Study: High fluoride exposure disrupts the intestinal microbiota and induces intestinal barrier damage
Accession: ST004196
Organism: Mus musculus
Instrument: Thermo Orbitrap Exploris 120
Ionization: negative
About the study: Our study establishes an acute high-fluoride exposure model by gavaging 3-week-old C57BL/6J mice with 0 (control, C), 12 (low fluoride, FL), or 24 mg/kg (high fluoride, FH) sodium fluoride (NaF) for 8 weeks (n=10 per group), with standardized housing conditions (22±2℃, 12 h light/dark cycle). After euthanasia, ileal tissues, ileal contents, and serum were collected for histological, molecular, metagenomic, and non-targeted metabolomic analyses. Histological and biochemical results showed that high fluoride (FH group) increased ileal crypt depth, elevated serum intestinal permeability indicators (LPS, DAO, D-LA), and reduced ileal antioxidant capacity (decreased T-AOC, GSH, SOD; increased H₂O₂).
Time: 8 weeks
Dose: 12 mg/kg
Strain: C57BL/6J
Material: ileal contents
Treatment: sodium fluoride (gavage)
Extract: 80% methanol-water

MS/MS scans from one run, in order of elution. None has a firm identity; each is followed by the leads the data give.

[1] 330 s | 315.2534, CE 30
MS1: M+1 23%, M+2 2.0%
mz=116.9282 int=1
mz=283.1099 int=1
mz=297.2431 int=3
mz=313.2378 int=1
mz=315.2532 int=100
Likely 9,10-Dihydroxystearic acid, CCCCCCCCC(O)C(O)CCCCCCCC(=O)O or a close isomer (C18H36O4, [M-H]-). Likely class: Fatty Acyls. Confidence 0.81.
Peaks: m/z 315.2532 C18H35O4- precursor | m/z 297.2431 C18H33O3- (loss of H2O)
Ranked candidates for C18H36O4 [M-H]-: 9,12-dihydroxy stearic acid, CCCCCCC(O)CCC(O)CCCCCCCC(=O)O: 0.28 | 10,13-dihydroxyoctadecanoic acid, CCCCCC(O)CCC(O)CCCCCCCCC(=O)O: 0.09 | 10,11-dihydroxy stearic acid, CCCCCCCC(O)C(O)CCCCCCCCC(=O)O: 0.07 | 9,10-Dihydroxystearic acid, CCCCCCCCC(O)C(O)CCCCCCCC(=O)O: 0.06 | 11,12-dihydroxyoctadecanoic acid, CCCCCCC(O)C(O)CCCCCCCCCC(=O)O: 0.06 | not listed: 0.44

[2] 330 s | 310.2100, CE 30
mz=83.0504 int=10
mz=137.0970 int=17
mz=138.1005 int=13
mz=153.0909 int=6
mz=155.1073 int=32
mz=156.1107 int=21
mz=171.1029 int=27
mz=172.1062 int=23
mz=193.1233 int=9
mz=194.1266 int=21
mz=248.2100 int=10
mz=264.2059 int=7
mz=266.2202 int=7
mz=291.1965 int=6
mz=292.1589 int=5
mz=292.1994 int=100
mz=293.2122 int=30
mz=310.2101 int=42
Ion formula C18H29O4-; adduct and structure open. The selected precursor is its M+1 isotope peak.

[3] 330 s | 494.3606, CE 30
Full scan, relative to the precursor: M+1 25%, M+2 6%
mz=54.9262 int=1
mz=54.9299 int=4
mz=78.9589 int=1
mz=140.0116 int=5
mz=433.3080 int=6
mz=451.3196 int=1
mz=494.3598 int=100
Likely the lipid LPE O-20:0 (C25H54NO6P, [M-H]-). Confidence 0.74.
Peaks: m/z 494.3598 C25H53NO6P- precursor | m/z 451.3196 C23H48O6P- (loss of C2H5N) | m/z 433.3080 C23H46O5P- (loss of C2H7NO) | m/z 140.0116 C2H7NO4P- | m/z 78.9589 O3P-

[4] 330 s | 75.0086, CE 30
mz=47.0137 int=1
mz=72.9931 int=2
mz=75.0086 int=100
Ion formula C2H3O3-; adduct and structure open. A better scan would help confirm this.

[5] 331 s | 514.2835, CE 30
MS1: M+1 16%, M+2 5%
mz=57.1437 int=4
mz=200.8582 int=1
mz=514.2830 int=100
Ion formula probably C26H44NO7S-. May be an in-source fragment.

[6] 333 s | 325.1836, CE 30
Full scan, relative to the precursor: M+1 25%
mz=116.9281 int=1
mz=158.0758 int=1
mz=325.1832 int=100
Ion formula probably C18H29O3S-. A better scan would help confirm this. Confidence 0.75.
Ranked candidates for C18H30O3S [M-H]-: 2-dodecylbenzenesulfonic acid, CCCCCCCCCCCCc1ccccc1S(=O)(=O)O: 0.18 | not listed: 0.82

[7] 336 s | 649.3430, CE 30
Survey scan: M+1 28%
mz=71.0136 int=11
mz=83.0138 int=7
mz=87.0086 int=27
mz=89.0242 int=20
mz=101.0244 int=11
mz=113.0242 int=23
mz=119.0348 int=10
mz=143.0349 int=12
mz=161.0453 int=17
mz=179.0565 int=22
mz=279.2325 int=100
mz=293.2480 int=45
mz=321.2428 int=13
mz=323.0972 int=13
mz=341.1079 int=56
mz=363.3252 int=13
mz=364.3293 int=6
[M+HCOO]- of C30H52O12; a weak lead is CCCCCC=CCC=CCCCCCCCC(=O)OCC1OC(OC2OC(CO)C(O)C(O)C2O)C(O)C(O)C1O or something close to it. Confidence 0.52.
Peaks: m/z 363.3252 C24H43O2- | m/z 341.1079 C12H21O11- | m/z 323.0972 C12H19O10- | m/z 321.2428 C20H33O3- | m/z 293.2480 C19H33O2- | m/z 279.2325 C18H31O2- | m/z 179.0565 C6H11O6- | m/z 161.0453 C6H9O5- | m/z 143.0349 C6H7O4- | m/z 119.0348 C4H7O4- | m/z 113.0242 C5H5O3- | m/z 101.0244 C4H5O3- | m/z 89.0242 C3H5O3- | m/z 87.0086 C3H3O3- | m/z 83.0138 C4H3O2- | m/z 71.0136 C3H3O2-
Ranked candidates for C30H52O12 [M+HCOO]-: CCCCCC=CCC=CCCCCCCCC(=O)OCC1OC(OC2OC(CO)C(O)C(O)C2O)C(O)C(O)C1O: 0.11 | CCCCCC=CCC=CCCCCCCCC(=O)OCC1OC(OC2(CO)OC(CO)C(O)C2O)C(O)C(O)C1O: 0.10 | CCCCCC=CCC=CCCCCCCCC(=O)OCC1(OC2OC(CO)C(O)C(O)C2O)OC(CO)C(O)C1O: 0.05 | not listed: 0.74

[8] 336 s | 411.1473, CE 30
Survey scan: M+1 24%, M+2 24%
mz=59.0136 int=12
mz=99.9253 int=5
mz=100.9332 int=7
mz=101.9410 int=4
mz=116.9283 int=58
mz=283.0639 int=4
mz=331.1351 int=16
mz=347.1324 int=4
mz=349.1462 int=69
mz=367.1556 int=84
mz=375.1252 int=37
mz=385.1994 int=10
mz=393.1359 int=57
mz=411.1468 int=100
Precursor loses H2O to 393.1359, 2 H2O to 375.1252.
